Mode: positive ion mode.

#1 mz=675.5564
135.1162:4[C10H15+] 149.1318:3 163.1469:4 175.1464:4 215.1785:4[C16H23+] 221.1537:4 247.1693:4[C16H23O2+] 261.1832:4 265.2520:3 283.2629:22[C18H35O2+] 284.2670:4 311.2725:6[C23H35+] 339.2685:9[C24H35O+] 357.2785:100[C24H37O2+] 358.2823:31 359.2847:4 365.1341:8 375.2916:8
C42H75O6+; most likely C42H74O6 as [M+H]+. No structure assigned. Likely class: Steroids and steroid derivatives. RT 534 s.
Chance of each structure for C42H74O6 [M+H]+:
- 0.08 CCCCCCC(O)CCCCCCCCCCC(=O)OC1CCC2(C)C(CCC3C2CC(O)C2(C)C(C(C)CCC(=O)O)CCC32)C1 (in silico)
- 0.06 CCCCCCC(O)CCCCCCCCCCC(=O)OC1CCC2(C)C(C1)CC(O)C1C2CCC2(C)C(C(C)CCC(=O)O)CCC12 (in silico)
- 0.86 other

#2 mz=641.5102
106.0476:29 145.0596:28[C5H9N2O3+] 237.2200:48[C16H29O+] 238.2261:18 266.2454:39 294.2417:100[C18H32NO2+] 295.2448:19 312.2560:22[C21H32N2+•] 325.1989:41[C18H29O5+] 326.2029:11 330.2644:17[C18H36NO4+] 337.1041:18 381.2751:22[C21H37N2O4+] 399.2838:36[C21H39N2O5+] 536.4682:14[C33H62NO4+] 623.5023:32 624.5051:14 641.5059:59[C36H69N2O7+ (precursor)]
C36H69N2O7+; most likely C36H68N2O7 as [M+H]+. No structure assigned. Likely class: Carboxylic acids and derivatives. RT 553 s.
Chance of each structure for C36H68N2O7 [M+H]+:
- 0.14 Topostin D (D640), CCCCCCCCCCCCCC(CC(=O)NCC(=O)NC(CO)C(=O)O)OC(=O)CCCCCCCCCCCC(C)C
- 0.14 CC(C)CCCCCCCCCCCC(=O)OC(CCCCCCCCCCC(C)C)CC(=O)NCC(=O)NC(CO)C(=O)O
- 0.04 NAGlySer 15:0/16:0, CCCCCCCCCCCCCCC(=O)OC(CCCCCCCC)CCCCCCC(=O)NCC(=O)NC(CO)C(=O)O
- 0.68 other

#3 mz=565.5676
281.2945:12[C18H37N2+] 282.2787:100[C18H36NO+] 283.2820:17 299.3044:16[C18H39N2O+] 309.3253:14[C20H41N2+] 310.3112:94[C20H40NO+] 311.3135:18 327.3361:17[C20H43N2O+] 565.5672:95[C36H73N2O2+ (precursor)]
Likely N-[2-(hexadecanoylamino)ethyl]octadecanamide, CCCCCCCCCCCCCCCCCC(=O)NCCNC(=O)CCCCCCCCCCCCCCC or a close isomer (C36H72N2O2, [M+H]+). Likely class: Fatty Acyls. RT 546 s.
Chance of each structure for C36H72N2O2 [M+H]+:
- 0.73 N-[2-(hexadecanoylamino)ethyl]octadecanamide, CCCCCCCCCCCCCCCCCC(=O)NCCNC(=O)CCCCCCCCCCCCCCC
- 0.27 other

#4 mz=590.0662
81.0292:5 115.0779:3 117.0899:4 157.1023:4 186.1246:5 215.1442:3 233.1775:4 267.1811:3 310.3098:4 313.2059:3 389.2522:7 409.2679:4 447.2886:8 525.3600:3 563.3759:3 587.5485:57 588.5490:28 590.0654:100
Reads as inorganic or metal-containing ion. RT 550 s.

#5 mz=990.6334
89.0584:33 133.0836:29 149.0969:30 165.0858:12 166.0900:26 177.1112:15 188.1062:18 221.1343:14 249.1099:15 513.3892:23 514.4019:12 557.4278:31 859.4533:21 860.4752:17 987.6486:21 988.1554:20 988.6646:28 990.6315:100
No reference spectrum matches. Formula: undetermined. RT 530 s.

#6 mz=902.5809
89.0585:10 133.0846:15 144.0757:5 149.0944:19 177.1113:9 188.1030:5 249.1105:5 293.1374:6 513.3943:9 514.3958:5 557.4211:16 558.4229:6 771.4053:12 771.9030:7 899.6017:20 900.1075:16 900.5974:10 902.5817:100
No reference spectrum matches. Formula: undetermined. Fragments with one fitting formula: 144.0757 C5H10N3O2+. RT 534 s.

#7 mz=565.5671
281.2950:18[C18H37N2+] 282.2792:94[C18H36NO+] 283.2822:19 299.3047:14[C18H39N2O+] 300.3072:3 309.3262:14[C20H41N2+] 310.3106:92[C20H40NO+] 311.3133:17 327.3366:17[C20H43N2O+] 328.3400:4 565.5665:100[C36H73N2O2+ (precursor)]
Likely N-[2-(hexadecanoylamino)ethyl]octadecanamide, CCCCCCCCCCCCCCCCCC(=O)NCCNC(=O)CCCCCCCCCCCCCCC or a close isomer (C36H72N2O2, [M+H]+). Likely class: Fatty Acyls. RT 544 s.
Chance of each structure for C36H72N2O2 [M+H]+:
- 0.73 N-[2-(hexadecanoylamino)ethyl]octadecanamide, CCCCCCCCCCCCCCCCCC(=O)NCCNC(=O)CCCCCCCCCCCCCCC
- 0.27 other

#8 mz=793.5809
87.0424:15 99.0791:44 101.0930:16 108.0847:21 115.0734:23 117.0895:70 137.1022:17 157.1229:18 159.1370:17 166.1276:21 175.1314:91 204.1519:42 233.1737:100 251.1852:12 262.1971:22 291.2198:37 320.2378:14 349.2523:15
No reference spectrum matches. Formula: undetermined. Fragments with one fitting formula: 157.1229 C9H17O2+. RT 527 s.

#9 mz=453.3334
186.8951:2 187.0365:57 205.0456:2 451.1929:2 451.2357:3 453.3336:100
Best ion formula, uncertain: C30H45O3+. A better scan would help confirm this. RT 553 s.

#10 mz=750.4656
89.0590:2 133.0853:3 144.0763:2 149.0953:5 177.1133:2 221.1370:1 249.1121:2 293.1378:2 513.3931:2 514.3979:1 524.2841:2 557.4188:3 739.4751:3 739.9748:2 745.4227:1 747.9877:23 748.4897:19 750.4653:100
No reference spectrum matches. Formula: undetermined. Fragments with one fitting formula: 144.0763 C5H10N3O2+, 89.0590 C4H9O2+. RT 540 s.

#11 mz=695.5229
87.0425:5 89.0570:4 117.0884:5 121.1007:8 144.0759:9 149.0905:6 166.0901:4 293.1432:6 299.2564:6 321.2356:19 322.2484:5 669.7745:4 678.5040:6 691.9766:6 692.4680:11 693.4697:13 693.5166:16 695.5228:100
Best ion formula, uncertain: C42H72NaO6+. Another ion of the same compound would help confirm this. RT 529 s.

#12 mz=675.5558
149.1320:4 163.1482:3 247.1703:4 261.1830:4 265.2516:4[C18H33O+] 283.2616:20[C18H35O2+] 284.2700:4 311.2740:3 337.1047:4 339.2676:6[C24H35O+] 357.2780:100[C24H37O2+] 358.2817:24 359.2859:4 365.1340:7 375.2894:5[C24H39O3+]
C42H75O6+; most likely C42H74O6 as [M+H]+. No structure assigned. Likely class: Steroids and steroid derivatives. RT 535 s.
Chance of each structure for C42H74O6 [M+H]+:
- 0.08 CCCCCCC(O)CCCCCCCCCCC(=O)OC1CCC2(C)C(CCC3C2CC(O)C2(C)C(C(C)CCC(=O)O)CCC32)C1 (in silico)
- 0.06 CCCCCCC(O)CCCCCCCCCCC(=O)OC1CCC2(C)C(C1)CC(O)C1C2CCC2(C)C(C(C)CCC(=O)O)CCC12 (in silico)
- 0.86 other

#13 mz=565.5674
281.2968:14 282.2789:96[C18H36NO+] 283.2834:17 299.3057:20[C18H39N2O+] 300.3094:4 309.3256:15[C20H41N2+] 310.3103:98[C20H40NO+] 311.3135:19 327.3360:16[C20H43N2O+] 565.5668:100[C36H73N2O2+ (precursor)]
Likely N-[2-(hexadecanoylamino)ethyl]octadecanamide, CCCCCCCCCCCCCCCCCC(=O)NCCNC(=O)CCCCCCCCCCCCCCC or a close isomer (C36H72N2O2, [M+H]+). Likely class: Fatty Acyls. RT 543 s.
Chance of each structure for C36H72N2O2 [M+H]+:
- 0.73 N-[2-(hexadecanoylamino)ethyl]octadecanamide, CCCCCCCCCCCCCCCCCC(=O)NCCNC(=O)CCCCCCCCCCCCCCC
- 0.27 other

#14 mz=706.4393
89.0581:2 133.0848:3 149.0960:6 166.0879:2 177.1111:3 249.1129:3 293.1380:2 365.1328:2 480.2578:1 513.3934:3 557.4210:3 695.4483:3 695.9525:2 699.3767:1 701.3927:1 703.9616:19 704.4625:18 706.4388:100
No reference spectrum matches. Formula: undetermined. RT 542 s.

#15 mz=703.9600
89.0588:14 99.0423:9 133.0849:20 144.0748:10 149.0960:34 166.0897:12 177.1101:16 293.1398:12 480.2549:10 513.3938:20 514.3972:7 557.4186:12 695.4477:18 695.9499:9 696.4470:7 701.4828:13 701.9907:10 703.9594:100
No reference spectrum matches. Formula: undetermined. Fragments with one fitting formula: 149.0960 C10H13O+, 89.0588 C4H9O2+. RT 542 s.

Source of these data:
Sample origin: Homo sapiens
Instrument: maXis
Sample: material: feces
Project: Danone fermentation study
Accession: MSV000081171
